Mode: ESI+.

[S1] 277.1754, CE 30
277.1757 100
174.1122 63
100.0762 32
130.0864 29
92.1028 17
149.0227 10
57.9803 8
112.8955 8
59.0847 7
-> Tentative composition C12H25N2O5+. The spectrum may be mixed. tR 0.8 min.
Peaks:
100.0762 = C5H10NO+
130.0864 = C6H12NO2+
174.1122 = C8H16NO3+
277.1757 = C12H25N2O5+ (precursor)

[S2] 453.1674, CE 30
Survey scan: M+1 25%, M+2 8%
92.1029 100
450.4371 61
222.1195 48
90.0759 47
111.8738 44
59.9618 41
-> Tentative composition C24H30KO6+. This ion alone may not settle the call. Much of the strong signal is not assigned to this ion. tR 0.8 min.

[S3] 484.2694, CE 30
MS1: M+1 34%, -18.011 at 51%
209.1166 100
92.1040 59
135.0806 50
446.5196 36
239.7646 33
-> The ion is C28H38NO6+. This scan alone may not settle the call. tR 0.8 min.

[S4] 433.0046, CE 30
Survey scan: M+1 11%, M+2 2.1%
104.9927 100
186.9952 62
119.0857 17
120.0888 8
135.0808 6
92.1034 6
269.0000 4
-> Probably not a sample metabolite as such: salt cluster ion, C10H15O10Na6+. tR 0.7 min.

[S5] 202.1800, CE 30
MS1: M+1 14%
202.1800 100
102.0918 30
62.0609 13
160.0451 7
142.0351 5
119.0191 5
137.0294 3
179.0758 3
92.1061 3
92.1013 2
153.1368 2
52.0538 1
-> Likely 4-Hydroxy-1-(2-hydroxyethyl)-2,2,6,6-tetramethylpiperidine, CC1(C)CC(O)CC(C)(C)N1CCO (C11H23NO2, [M+H]+). tR 0.8 min.
Peaks:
62.0609 = C2H8NO+
102.0918 = C5H12NO+
202.1800 = C11H24NO2+ (precursor)
Structure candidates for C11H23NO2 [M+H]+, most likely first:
82% 4-Hydroxy-1-(2-hydroxyethyl)-2,2,6,6-tetramethylpiperidine, CC1(C)CC(O)CC(C)(C)N1CCO
18% other

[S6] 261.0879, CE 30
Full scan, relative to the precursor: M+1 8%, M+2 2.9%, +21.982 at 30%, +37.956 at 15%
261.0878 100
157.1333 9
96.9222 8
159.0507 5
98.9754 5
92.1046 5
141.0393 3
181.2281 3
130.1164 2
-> Likely 4-(2-Hydroxyethyl)-1-piperazineethanesulfonic acid, O=S(=O)(O)CCN1CCN(CCO)CC1 (C8H18N2O4S, [M+Na]+). Class: Diazinanes. This ion alone may not settle the call. tR 0.8 min.
Peaks:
98.9754 = H3O4S+
157.1333 = C8H17N2O+
261.0878 = C8H18N2NaO4S+ (precursor)

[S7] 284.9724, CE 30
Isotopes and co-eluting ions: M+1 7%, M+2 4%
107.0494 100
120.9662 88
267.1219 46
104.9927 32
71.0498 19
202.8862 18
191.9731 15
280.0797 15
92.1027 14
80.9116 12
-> Probably not a sample metabolite as such: salt cluster ion, C6H9O6Na3K+. This scan alone may not settle the call. tR 0.9 min.

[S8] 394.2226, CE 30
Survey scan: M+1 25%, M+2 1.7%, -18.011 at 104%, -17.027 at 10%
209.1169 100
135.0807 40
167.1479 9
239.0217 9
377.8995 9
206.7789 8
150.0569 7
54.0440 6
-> Likely Bisphenol A bis(2,3-dihydroxypropyl) ether, CC(C)(c1ccc(OCC(O)CO)cc1)c1ccc(OCC(O)CO)cc1 (C21H28O6, [M+NH4]+). Class: Benzene and substituted derivatives. tR 0.9 min.
Peaks:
135.0807 = C9H11O+
209.1169 = C12H17O3+
Structure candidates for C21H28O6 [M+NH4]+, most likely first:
84% Bisphenol A bis(2,3-dihydroxypropyl) ether, CC(C)(c1ccc(OCC(O)CO)cc1)c1ccc(OCC(O)CO)cc1
16% other

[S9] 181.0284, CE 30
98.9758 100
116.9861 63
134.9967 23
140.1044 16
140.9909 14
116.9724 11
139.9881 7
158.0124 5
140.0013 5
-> Probably not a sample metabolite as such: calcium adduct ion, CaC6H9N2O2+. The spectrum may be mixed. tR 0.8 min.

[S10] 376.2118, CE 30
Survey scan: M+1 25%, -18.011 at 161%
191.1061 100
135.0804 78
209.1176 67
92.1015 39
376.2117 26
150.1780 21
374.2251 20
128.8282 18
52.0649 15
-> The ion is C21H30NO5+. This scan alone may not settle the call. tR 0.8 min.

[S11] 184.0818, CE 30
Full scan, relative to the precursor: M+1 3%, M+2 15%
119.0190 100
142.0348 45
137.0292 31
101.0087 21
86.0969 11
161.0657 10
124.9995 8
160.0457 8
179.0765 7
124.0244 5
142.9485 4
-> Probably not a sample metabolite as such: magnesium adduct ion, MgC7H14NO3+. tR 0.8 min.

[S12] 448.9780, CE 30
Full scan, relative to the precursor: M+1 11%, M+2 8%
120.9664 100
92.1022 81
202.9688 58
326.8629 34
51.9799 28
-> Reads as inorganic or metal-containing ion. tR 0.8 min.

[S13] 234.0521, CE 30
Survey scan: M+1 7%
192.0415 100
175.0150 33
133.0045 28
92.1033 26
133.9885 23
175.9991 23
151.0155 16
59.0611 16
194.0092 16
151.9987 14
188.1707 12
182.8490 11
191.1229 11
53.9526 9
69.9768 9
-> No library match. Formula: undetermined. Mass differences fit C2H2O to 192.0415. tR 0.8 min.

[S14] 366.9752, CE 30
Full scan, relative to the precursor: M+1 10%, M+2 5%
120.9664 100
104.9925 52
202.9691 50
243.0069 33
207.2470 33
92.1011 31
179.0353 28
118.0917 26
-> Probably not a sample metabolite as such: salt cluster ion, C6H12O10PNa4+. tR 0.8 min.

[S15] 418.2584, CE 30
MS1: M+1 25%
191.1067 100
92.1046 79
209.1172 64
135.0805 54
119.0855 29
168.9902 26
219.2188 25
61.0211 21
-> Likely formula C24H32O5 ([M+NH4]+, ion C24H36NO5+). Class: Benzene and substituted derivatives. tR 0.7 min.
Peaks:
119.0855 = C9H11+
135.0805 = C9H11O+
191.1067 = C12H15O2+
209.1172 = C12H17O3+

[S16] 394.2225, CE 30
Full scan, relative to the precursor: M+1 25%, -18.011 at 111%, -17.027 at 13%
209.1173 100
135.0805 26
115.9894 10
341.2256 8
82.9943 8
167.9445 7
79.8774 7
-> Likely Bisphenol A bis(2,3-dihydroxypropyl) ether, CC(C)(c1ccc(OCC(O)CO)cc1)c1ccc(OCC(O)CO)cc1 (C21H28O6, [M+NH4]+). Class: Benzene and substituted derivatives. tR 0.7 min.
Peaks:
135.0805 = C9H11O+
209.1173 = C12H17O3+
Structure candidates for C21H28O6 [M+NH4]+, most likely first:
84% Bisphenol A bis(2,3-dihydroxypropyl) ether, CC(C)(c1ccc(OCC(O)CO)cc1)c1ccc(OCC(O)CO)cc1
16% other

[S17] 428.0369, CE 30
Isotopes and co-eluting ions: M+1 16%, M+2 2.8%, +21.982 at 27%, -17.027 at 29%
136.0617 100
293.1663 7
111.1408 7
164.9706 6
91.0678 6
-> [M+H]+ of C10H15N5O10P2; probably Adenosine 3',5'-diphosphate, Nc1ncnc2c1ncn2C1OC(COP(=O)(O)O)C(OP(=O)(O)O)C1O or a near isomer. Class: Purine nucleotides. tR 0.9 min.
Peaks:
164.9706 = C2H2N2O5P+
Structure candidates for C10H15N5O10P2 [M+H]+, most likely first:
30% Adenosine 3',5'-diphosphate, Nc1ncnc2c1ncn2C1OC(COP(=O)(O)O)C(OP(=O)(O)O)C1O
8% Adenosine 5'-diphosphate, Nc1ncnc2c1ncn2C1OC(COP(=O)(O)OP(=O)(O)O)C(O)C1O
5% adenosine-2'-5'-diphosphate, Nc1ncnc2c1ncn2C1OC(COP(=O)(O)O)C(O)C1OP(=O)(O)O
57% other

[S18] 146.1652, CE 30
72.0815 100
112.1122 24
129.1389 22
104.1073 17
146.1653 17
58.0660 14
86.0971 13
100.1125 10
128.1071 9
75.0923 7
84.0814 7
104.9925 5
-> Tentatively spermidine, NCCCCNCCCN (C7H19N3, [M+H]+). Class: Organonitrogen compounds. The spectrum may be mixed. tR 0.9 min.
Peaks:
58.0660 = C3H8N+
72.0815 = C4H10N+
75.0923 = C3H11N2+
86.0971 = C5H12N+
100.1125 = C6H14N+
129.1389 = C7H17N2+
146.1653 = C7H20N3+ (precursor)
Structure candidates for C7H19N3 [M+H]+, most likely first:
59% spermidine, NCCCCNCCCN
41% other

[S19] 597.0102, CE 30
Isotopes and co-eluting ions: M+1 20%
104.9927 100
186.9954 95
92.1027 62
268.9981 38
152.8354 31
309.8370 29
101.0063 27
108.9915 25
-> Probably not a sample metabolite as such: salt cluster ion, C14H21O14Na8+. tR 0.7 min.

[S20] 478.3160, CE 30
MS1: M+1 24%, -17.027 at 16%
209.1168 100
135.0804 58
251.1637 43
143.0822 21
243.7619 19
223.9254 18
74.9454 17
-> Tentative composition C27H44NO6+. This scan alone may not settle the call. tR 0.8 min.

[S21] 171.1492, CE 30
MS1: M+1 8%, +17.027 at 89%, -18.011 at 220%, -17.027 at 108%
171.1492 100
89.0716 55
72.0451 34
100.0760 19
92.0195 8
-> Likely formula C9H18N2O ([M+H]+, ion C9H19N2O+). tR 0.9 min.
Peaks:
72.0451 = C3H6NO+
89.0716 = C3H9N2O+
100.0760 = C5H10NO+
171.1492 = C9H19N2O+ (precursor)
Structure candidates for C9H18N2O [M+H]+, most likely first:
14% 3-Cyclohexyl-1,1-dimethylurea, CN(C)C(=O)NC1CCCCC1
86% other

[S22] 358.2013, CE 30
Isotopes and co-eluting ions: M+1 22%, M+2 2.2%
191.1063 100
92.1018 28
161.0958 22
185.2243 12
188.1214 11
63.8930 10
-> [M+NH4]+ of C21H24O4; probably Bisphenol A diglycidyl ether, CC(C)(c1ccc(OCC2CO2)cc1)c1ccc(OCC2CO2)cc1 or a near isomer. tR 0.9 min.
Peaks:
161.0958 = C11H13O+
191.1063 = C12H15O2+
Structure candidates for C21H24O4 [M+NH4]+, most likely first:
22% Bisphenol A diglycidyl ether, CC(C)(c1ccc(OCC2CO2)cc1)c1ccc(OCC2CO2)cc1
78% other

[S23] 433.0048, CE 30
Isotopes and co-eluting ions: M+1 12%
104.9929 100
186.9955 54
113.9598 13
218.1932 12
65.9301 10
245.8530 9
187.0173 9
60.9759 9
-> Probably not a sample metabolite as such: salt cluster ion, C10H15O10Na6+. This scan alone may not settle the call. tR 0.9 min.

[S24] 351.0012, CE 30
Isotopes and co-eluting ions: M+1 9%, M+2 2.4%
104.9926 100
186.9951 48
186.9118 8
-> Probably not a sample metabolite as such: salt cluster ion, C8H12O8Na5+. tR 0.8 min.

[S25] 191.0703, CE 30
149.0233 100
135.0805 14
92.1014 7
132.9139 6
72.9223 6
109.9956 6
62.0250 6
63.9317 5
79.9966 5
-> Tentative composition C11H11O3+. This scan alone may not settle the call. The spectrum may be mixed. tR 0.9 min.
Peaks:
135.0805 = C9H11O+
149.0233 = C8H5O3+
Structure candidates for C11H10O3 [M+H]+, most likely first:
21% 2-methyl-4-oxo-2,3-dihydrochromene-6-carbaldehyde, CC1CC(=O)c2cc(C=O)ccc2O1
5% 4-phenyl-2,3,5-trioxatricyclo[4.2.0.01,4]octane, c1ccc(C23OOC24CCC4O3)cc1
74% other

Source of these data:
Sample origin: Homo sapiens
Instrument: Thermo Q Exactive Orbitrap
Method: lipidomics, positive mode
Material: cultured CD34+-derived reticulocytes
Extract: MeOH:MeCN:H2O (5:3:2)
Dataset: Complete absence of GLUT1 does not impair human terminal erythroid differentiation
Accession: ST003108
